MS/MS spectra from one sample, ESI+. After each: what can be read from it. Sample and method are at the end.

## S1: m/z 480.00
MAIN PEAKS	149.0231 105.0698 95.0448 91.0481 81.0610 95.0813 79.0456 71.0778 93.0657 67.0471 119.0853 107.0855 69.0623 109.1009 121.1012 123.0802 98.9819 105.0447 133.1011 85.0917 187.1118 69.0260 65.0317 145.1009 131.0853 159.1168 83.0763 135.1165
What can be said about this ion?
Reads as metal adduct ion. A better scan would help confirm this. Confidence 0.72. tR 17.5 min.

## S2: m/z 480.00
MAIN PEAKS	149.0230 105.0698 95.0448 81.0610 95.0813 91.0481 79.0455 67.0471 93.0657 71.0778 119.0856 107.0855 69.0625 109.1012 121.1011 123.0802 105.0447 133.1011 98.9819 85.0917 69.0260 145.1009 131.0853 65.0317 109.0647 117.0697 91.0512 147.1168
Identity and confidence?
Reads as metal adduct ion. A better scan would help confirm this. Confidence 0.72. tR 17.5 min.

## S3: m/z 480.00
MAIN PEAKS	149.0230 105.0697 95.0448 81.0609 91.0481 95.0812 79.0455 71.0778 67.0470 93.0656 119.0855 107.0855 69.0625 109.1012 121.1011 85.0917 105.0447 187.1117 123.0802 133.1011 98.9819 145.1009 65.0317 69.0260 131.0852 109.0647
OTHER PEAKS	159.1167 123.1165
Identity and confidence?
Reads as metal adduct ion. A better scan would help confirm this. Confidence 0.72. tR 17.5 min.

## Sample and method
Organism listed for the study: Water
Preparation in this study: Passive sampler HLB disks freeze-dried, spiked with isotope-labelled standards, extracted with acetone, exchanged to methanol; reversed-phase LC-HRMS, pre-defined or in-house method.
Material: drinking water passive sampler extract
Method: in-house method, reversed-phase LC-HRMS
Tags: Network
Accession: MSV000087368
